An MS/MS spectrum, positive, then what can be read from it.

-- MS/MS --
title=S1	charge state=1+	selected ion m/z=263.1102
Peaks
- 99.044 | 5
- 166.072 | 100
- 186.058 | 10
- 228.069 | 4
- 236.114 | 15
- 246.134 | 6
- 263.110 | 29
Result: Ion formula C9H20NaO7+; adduct and structure open. This ion alone may not settle the call. Much of the strong signal is not assigned to this ion. It comes off at 0.3 min.

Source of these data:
Species: Homo sapiens
Acquired on: Q Exactive
Study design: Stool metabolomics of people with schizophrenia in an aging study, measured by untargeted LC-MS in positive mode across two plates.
Method: positive mode, Q Exactive
Clinical group: schizophrenia
Material: stool
Study: Schizophrenia and aging study
Tags: Metabolomics, Stool, LC/MS
Accession: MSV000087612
